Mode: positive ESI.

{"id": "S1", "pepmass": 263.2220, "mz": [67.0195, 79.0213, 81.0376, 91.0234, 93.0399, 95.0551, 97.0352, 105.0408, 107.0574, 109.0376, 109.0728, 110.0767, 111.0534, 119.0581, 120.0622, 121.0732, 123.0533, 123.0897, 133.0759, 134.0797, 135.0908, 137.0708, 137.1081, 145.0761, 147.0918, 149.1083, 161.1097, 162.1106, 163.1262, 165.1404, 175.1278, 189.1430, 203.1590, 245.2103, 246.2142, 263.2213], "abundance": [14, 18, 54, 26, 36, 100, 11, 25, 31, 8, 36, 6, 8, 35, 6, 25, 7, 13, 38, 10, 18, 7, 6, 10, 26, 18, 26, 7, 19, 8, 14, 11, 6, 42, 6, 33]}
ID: Best ion formula, uncertain: C14H31O4+. Possibly formed in the source. Much of the strong signal is not assigned to this ion. tR 6.0 min.

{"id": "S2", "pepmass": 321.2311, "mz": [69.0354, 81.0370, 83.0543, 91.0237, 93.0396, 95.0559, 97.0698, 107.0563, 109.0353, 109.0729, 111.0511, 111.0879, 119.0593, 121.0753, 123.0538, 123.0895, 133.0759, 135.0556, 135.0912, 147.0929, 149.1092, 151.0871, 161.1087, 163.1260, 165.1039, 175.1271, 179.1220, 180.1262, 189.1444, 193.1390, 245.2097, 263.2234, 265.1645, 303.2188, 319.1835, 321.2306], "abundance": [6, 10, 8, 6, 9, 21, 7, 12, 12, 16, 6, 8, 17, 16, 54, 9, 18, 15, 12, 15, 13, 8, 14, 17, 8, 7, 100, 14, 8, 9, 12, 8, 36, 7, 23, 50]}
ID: Small ions: 135.0912 C8H11N2+, 133.0759 C8H9N2+, 121.0753 C7H9N2+. tR 6.0 min.

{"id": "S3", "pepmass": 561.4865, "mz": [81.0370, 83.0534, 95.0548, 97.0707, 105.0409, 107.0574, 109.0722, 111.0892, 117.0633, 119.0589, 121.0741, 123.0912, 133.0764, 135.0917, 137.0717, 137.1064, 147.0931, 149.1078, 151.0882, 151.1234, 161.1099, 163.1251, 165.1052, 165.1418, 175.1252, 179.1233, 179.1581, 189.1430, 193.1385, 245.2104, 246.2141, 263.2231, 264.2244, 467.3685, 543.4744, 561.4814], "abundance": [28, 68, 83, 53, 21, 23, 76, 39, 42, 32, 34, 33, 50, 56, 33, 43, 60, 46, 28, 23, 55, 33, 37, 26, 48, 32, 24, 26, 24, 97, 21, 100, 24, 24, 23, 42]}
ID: Neutral losses: H2O to 543.4744. Small ions: 151.1234 C9H15N2+, 149.1078 C9H13N2+, 135.0917 C8H11N2+, 133.0764 C8H9N2+, 123.0912 C7H11N2+. tR 6.0 min.

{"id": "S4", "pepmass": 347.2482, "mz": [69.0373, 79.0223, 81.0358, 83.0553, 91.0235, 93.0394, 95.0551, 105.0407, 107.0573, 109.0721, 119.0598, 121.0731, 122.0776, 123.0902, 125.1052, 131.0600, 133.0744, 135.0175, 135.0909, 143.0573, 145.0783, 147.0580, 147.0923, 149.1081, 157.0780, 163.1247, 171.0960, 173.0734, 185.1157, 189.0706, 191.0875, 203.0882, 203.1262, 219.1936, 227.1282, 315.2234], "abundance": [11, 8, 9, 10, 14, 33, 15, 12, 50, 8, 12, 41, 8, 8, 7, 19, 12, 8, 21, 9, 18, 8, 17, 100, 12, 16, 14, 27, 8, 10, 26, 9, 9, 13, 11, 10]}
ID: Small ions: 135.0909 C8H11N2+, 131.0600 C8H7N2+, 119.0598 C7H7N2+. tR 6.3 min.

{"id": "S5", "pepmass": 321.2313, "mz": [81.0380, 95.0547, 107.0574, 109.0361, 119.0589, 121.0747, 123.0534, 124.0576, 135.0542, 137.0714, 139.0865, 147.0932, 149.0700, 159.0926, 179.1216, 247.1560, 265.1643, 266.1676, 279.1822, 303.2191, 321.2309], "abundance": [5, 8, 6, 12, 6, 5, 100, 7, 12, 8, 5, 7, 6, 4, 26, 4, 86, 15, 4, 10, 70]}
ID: Neutral losses: H2O to 303.2191. tR 6.5 min.

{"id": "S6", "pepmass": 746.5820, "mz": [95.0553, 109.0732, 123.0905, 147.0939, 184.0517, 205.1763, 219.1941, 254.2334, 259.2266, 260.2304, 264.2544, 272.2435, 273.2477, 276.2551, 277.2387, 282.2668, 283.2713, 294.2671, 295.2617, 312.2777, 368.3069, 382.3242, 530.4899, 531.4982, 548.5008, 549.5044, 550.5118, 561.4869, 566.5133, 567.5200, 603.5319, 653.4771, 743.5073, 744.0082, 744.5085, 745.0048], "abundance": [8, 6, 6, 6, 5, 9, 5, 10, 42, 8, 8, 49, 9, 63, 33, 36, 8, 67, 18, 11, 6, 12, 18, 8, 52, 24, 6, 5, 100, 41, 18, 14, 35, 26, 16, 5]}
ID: A weak lead: HexCer 35:1;O4, C41H79NO10, [M+H]+. (p = 0.50). tR 6.5 min.
Peaks:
603.5319 C39H71O4+
566.5133 C35H68NO4+
548.5008 C35H66NO3+
531.4982 C32H67O5+
382.3242 C27H42O+•
295.2617 C19H35O2+
277.2387 C15H33O4+
259.2266 C15H31O3+

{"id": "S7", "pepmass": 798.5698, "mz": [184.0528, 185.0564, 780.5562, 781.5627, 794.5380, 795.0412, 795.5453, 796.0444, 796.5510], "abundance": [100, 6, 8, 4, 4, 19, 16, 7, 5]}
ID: A weak lead: PC 36:4;O, C44H80NO9P, [M+H]+. Another ion of the same compound would help confirm this. (p = 0.54). tR 6.6 min.
Peaks:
780.5562 C44H79NO8P+ (H2O lost)

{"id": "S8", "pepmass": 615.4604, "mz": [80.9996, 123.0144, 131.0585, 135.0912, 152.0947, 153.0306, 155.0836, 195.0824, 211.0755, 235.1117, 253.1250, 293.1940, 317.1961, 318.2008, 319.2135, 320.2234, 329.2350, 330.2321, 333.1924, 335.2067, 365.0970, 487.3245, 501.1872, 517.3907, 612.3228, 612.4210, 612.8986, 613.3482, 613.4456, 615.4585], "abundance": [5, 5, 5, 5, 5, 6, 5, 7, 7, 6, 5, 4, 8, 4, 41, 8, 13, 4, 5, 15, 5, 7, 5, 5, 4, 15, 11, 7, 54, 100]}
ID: Small ions: 135.0912 C8H11N2+. Candidate ion formulas, none certain: C33H63N2O8+ 0.08. tR 6.6 min.

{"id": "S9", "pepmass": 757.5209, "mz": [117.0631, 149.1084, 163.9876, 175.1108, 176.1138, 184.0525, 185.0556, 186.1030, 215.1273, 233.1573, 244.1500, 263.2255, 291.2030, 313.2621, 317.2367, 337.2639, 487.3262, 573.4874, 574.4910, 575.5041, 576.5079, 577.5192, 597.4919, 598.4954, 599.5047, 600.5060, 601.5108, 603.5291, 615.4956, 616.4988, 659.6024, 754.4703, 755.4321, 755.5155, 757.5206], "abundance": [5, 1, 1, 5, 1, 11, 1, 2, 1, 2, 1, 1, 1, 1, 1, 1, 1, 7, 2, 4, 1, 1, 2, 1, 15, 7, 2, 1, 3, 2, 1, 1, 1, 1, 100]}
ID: A weak lead: PE 36:4;O, C41H74NO9P, [M+H]+. The selected precursor is its M+1 isotope peak. (p = 0.64). tR 6.8 min.

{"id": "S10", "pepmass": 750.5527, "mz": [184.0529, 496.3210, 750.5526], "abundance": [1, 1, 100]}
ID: C41H77NNaO9+; most likely C41H77NO9 as [M+Na]+. No structure assigned. A better scan would help confirm this. (p = 0.81). tR 7.1 min.
Peaks:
750.5526 C41H77NNaO9+ (precursor)
184.0529 C12H8O2+•

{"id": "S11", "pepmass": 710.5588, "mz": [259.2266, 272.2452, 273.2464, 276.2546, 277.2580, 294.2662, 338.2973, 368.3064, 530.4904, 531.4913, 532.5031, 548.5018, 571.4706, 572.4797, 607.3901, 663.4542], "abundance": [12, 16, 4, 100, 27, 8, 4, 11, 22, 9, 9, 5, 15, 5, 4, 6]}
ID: Probably HexCer 35:3;O2, C41H75NO8, as [M+H]+. A better scan would help confirm this. (p = 0.74). tR 7.1 min.
Peaks:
548.5018 C35H66NO3+
368.3064 C26H40O+•
276.2546 C15H34NO3+
259.2266 C15H31O3+

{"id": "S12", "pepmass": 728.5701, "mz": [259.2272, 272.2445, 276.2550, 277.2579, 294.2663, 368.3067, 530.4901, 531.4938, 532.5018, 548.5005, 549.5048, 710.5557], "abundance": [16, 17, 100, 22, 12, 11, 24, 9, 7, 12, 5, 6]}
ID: Best ion formula, uncertain: C41H78NO9+. A better scan would help confirm this. tR 7.1 min.

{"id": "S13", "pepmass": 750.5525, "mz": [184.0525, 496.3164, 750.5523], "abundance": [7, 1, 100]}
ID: Best ion formula, uncertain: C43H76NO9+. A better scan would help confirm this. (p = 0.72). tR 7.1 min.
Peaks:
750.5523 C43H76NO9+ (precursor)
184.0525 C12H8O2+•

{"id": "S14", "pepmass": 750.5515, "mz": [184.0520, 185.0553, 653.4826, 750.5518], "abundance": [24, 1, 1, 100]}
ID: Best ion formula, uncertain: C43H76NO9+. A better scan would help confirm this. (p = 0.69). tR 7.2 min.
Peaks:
750.5518 C43H76NO9+ (precursor)
184.0520 C12H8O2+•

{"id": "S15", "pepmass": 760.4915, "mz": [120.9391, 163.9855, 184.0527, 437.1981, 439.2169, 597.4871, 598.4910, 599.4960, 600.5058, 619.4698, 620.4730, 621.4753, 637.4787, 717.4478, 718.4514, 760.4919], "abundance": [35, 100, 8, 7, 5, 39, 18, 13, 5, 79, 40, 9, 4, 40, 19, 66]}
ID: Probably PE 36:5, C41H72NO8P, as [M+Na]+. Another ion of the same compound would help confirm this. (p = 0.72). tR 7.3 min.
Peaks:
760.4919 C41H72NNaO8P+ (precursor)
717.4478 C39H67NaO8P+ (C2H5N lost)

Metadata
Organism or sample type: Arrhenia epichysium
Acquired on: impact HD
Material: mushroom fruiting body tissue
Setting: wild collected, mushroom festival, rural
Extract: methanol
Data set: Mount Pisgah Mushrooms 2019 Samples
